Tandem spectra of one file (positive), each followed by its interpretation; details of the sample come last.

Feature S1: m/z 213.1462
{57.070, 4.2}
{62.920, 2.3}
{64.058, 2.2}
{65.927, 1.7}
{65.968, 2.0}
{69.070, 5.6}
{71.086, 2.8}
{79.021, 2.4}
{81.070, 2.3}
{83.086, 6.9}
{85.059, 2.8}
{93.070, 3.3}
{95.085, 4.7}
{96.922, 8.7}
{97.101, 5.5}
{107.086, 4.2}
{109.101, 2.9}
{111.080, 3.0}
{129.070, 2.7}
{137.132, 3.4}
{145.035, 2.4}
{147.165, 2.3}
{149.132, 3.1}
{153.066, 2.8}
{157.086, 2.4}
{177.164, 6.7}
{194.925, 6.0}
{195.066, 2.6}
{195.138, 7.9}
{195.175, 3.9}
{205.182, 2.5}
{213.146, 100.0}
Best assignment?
Ion formula C10H22NaO3+; adduct and structure open. Another ion of the same compound would help confirm this. It comes off at 3.7 min.

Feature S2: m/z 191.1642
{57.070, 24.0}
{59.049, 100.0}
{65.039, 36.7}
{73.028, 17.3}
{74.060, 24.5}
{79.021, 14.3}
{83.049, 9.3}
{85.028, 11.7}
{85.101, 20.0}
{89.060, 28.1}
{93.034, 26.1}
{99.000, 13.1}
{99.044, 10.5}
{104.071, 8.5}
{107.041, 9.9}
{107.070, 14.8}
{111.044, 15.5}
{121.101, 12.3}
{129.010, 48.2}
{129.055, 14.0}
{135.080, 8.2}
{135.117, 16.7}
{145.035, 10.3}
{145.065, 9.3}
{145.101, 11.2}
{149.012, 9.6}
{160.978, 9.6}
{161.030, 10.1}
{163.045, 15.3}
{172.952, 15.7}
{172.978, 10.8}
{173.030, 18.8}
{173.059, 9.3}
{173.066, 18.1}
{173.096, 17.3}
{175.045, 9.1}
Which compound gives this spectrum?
C10H23O3+; most likely C10H22O3 as [M+H]+. No structure assigned. It comes off at 3.7 min.

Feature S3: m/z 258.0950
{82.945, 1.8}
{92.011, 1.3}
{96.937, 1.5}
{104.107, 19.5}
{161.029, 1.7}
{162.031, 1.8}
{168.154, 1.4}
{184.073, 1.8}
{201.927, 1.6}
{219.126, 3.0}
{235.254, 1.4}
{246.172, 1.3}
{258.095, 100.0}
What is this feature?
Ion formula probably C9H17NNaO6+. Another ion of the same compound would help confirm this. It comes off at 3.7 min.
Peaks:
92.011 = C3H3NNaO+
104.107 = C5H14NO+
258.095 = C9H17NNaO6+ (precursor)

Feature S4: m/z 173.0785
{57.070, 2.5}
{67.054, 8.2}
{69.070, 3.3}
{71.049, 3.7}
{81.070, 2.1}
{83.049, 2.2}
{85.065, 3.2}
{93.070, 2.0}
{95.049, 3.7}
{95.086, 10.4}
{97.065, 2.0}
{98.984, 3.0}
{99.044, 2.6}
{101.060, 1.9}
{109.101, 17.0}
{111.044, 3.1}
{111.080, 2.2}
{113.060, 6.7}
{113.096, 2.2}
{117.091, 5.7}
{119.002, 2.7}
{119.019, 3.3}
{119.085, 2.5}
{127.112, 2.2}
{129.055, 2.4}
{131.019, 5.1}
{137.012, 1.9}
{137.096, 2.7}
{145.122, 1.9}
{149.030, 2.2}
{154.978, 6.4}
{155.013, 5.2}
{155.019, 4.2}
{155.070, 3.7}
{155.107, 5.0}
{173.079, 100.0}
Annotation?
C6H14NaO4+; most likely C6H14O4 as [M+Na]+. No structure assigned. It comes off at 3.7 min.

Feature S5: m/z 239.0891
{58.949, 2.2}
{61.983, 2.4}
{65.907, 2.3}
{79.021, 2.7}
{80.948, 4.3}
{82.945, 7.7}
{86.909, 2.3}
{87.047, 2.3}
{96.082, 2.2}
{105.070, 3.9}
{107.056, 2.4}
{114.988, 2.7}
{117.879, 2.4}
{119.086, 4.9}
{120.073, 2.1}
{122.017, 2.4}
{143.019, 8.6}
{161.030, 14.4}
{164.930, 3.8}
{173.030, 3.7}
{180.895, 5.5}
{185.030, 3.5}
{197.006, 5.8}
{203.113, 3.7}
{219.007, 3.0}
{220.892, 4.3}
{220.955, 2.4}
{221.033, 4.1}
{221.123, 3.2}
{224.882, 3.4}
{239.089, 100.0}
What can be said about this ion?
Ion formula probably C10H16NaO5+. Another ion of the same compound would help confirm this. It comes off at 3.7 min.

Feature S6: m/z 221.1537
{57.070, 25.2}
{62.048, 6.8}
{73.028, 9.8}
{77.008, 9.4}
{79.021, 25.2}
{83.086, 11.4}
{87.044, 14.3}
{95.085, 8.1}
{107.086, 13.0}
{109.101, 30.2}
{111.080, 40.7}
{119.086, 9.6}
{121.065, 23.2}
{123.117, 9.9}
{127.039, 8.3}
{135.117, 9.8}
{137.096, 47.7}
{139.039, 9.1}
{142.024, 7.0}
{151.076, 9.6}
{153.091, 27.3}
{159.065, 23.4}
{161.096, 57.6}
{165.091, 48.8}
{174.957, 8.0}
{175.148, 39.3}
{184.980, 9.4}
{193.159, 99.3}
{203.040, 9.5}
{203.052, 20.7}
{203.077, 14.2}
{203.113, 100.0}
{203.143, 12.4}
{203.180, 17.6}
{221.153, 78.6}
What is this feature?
C14H21O2+; most likely C14H20O2 as [M+H]+. No structure assigned. It comes off at 3.7 min.
Possible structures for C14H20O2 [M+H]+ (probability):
2,6-Di-tert-butyl-1,4-benzoquinone, CC(C)(C)C1=CC(=O)C=C(C(C)(C)C)C1=O, p=0.06
3,5-Di-tert-butyl-o-benzoquinone, CC(C)(C)C1=CC(=O)C(=O)C(C(C)(C)C)=C1, p=0.06
none of these, p=0.88
Peaks:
57.070 = C4H9+
73.028 = C3H5O2+
83.086 = C6H11+
87.044 = C4H7O2+
95.085 = C7H11+
107.086 = C8H11+
109.101 = C8H13+
111.080 = C7H11O+
119.086 = C9H11+
121.065 = C8H9O+
123.117 = C9H15+ (C5H6O2 lost)
135.117 = C10H15+ (C4H6O2 lost)
137.096 = C9H13O+ (C5H8O lost)
151.076 = C9H11O2+ (C5H10 lost)
153.091 = C9H13O2+ (C5H8 lost)
161.096 = C11H13O+ (C3H8O lost)
165.091 = C10H13O2+ (C4H8 lost)
175.148 = C13H19+ (CH2O2 lost)
193.159 = C13H21O+ (CO lost)
203.143 = C14H19O+ (H2O lost)
221.153 = C14H21O2+ (precursor)

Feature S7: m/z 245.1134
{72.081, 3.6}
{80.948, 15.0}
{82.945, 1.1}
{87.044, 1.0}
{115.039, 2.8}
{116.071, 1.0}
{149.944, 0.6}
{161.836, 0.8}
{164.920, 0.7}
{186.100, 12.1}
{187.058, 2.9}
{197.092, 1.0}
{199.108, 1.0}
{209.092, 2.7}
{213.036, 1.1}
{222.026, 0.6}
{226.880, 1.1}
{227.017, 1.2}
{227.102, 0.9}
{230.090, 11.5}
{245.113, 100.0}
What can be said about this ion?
Ion formula C10H17N2O5+; adduct and structure open. Likely class: Carboxylic acids and derivatives. It comes off at 3.7 min.
Peaks:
72.081 = C4H10N+
87.044 = C4H7O2+
115.039 = C5H7O3+
116.071 = C5H10NO2+
197.092 = C9H13N2O3+ (CH4O2 lost)
199.108 = C9H15N2O3+ (CH2O2 lost)
209.092 = C10H13N2O3+ (2 H2O lost)
227.102 = C10H15N2O4+ (H2O lost)
230.090 = C9H14N2O5+•
245.113 = C10H17N2O5+ (precursor)

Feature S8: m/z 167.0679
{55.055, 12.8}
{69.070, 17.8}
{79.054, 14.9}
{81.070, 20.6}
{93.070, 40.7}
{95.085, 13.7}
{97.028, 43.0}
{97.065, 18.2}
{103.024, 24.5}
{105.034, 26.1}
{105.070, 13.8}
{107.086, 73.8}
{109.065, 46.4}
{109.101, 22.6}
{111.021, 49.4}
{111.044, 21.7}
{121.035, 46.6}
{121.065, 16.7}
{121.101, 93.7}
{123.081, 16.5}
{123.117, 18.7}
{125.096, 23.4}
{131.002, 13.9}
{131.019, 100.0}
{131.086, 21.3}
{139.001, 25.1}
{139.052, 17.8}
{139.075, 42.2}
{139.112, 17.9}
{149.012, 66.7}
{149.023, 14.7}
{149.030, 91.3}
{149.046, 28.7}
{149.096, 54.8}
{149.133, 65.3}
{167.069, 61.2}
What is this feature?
Fragments with one fitting formula: 111.044 C6H7O2+, 97.065 C6H9O+, 97.028 C5H5O2+, 95.085 C7H11+, 81.070 C6H9+, 69.070 C5H9+, 55.055 C4H7+. It comes off at 3.7 min.

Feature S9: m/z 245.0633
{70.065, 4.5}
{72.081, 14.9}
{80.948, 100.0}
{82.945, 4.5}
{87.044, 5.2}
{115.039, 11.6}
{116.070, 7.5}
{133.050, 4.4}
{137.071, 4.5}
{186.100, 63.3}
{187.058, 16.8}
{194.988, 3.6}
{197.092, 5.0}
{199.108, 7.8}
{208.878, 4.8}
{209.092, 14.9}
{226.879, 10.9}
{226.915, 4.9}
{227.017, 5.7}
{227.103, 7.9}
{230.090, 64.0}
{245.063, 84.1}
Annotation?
Fragments with one fitting formula: 115.039 C5H7O3+, 87.044 C4H7O2+. It comes off at 3.8 min.

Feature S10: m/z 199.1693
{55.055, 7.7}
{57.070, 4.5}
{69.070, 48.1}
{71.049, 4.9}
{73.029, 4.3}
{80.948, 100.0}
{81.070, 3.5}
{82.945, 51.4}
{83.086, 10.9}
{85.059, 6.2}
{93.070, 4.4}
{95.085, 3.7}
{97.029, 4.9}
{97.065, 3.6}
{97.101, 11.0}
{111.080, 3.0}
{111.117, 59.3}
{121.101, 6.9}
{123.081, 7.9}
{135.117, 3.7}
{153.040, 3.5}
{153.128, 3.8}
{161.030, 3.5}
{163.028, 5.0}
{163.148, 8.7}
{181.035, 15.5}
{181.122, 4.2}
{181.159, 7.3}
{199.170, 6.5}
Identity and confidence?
Ion formula C12H23O2+; adduct and structure open. It comes off at 3.8 min.

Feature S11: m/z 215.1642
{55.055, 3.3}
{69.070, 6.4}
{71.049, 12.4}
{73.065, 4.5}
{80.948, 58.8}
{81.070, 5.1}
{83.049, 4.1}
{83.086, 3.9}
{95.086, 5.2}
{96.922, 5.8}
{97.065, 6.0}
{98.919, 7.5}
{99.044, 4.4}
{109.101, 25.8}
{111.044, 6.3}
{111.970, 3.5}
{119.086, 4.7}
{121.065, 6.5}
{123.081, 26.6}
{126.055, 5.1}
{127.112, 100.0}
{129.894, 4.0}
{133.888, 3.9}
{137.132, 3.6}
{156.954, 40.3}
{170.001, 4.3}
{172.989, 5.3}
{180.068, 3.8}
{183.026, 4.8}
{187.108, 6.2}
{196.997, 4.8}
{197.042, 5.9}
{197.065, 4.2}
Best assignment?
Ion formula probably C12H23O3+. It comes off at 3.8 min.
Peaks:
69.070 = C5H9+
71.049 = C4H7O+
73.065 = C4H9O+
81.070 = C6H9+
83.049 = C5H7O+
95.086 = C7H11+
97.065 = C6H9O+
99.044 = C5H7O2+
109.101 = C8H13+
111.044 = C6H7O2+
119.086 = C9H11+ (C3H12O3 lost)
127.112 = C8H15O+ (C4H8O2 lost)

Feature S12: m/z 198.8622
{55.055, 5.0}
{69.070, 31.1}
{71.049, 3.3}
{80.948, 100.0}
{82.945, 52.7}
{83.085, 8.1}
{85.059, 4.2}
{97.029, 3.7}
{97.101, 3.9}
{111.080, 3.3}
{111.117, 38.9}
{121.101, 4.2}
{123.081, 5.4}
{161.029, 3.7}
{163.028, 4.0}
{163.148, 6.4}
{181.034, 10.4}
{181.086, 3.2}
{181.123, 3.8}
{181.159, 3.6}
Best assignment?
No confident match or formula. It comes off at 3.8 min.

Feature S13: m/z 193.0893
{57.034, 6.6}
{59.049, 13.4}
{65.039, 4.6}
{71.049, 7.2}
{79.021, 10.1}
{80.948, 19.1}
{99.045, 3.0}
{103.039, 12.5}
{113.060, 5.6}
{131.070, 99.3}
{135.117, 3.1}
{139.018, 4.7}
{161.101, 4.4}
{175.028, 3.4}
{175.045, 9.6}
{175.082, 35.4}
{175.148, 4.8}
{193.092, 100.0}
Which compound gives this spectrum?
Fragments with one fitting formula: 131.070 C6H11O3+, 103.039 C4H7O3+, 71.049 C4H7O+, 59.049 C3H7O+, 57.034 C3H5O+. It comes off at 3.8 min.

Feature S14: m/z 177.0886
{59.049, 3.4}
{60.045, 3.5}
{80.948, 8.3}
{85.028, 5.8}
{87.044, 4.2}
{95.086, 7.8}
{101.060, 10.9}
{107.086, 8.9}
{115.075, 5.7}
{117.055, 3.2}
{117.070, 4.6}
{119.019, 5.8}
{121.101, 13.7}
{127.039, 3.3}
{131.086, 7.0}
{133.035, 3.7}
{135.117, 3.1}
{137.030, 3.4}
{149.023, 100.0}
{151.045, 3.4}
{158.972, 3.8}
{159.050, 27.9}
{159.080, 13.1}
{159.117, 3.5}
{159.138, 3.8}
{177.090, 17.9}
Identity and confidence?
Ion formula C9H14NaO2+; adduct and structure open. Another ion of the same compound would help confirm this. It comes off at 3.8 min.

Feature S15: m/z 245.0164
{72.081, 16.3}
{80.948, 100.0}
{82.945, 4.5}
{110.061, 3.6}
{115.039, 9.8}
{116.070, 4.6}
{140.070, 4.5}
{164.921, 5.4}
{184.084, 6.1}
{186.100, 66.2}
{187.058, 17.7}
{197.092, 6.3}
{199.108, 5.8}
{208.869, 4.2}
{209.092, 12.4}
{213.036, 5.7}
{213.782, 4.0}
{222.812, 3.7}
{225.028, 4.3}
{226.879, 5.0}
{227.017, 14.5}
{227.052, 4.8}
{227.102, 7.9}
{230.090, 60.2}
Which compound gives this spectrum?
No annotation. It comes off at 3.8 min.

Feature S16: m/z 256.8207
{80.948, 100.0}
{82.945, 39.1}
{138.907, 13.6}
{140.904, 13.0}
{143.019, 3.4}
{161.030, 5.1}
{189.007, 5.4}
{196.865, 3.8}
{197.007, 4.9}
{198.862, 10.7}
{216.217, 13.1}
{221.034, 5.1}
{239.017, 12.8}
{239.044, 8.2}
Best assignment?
Reads as inorganic or metal-containing ion. It comes off at 3.8 min.

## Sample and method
Listed for the study as a whole: Synechococcus, environmental samples
Instrument: Q Exactive HF
Preparation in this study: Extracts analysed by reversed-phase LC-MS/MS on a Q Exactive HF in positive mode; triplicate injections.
Method: positive mode LC-MS/MS, Q Exactive HF
Title: DOM Interlab-LCMS 2021 - Lab24
Keywords: InterLab Study, DOM
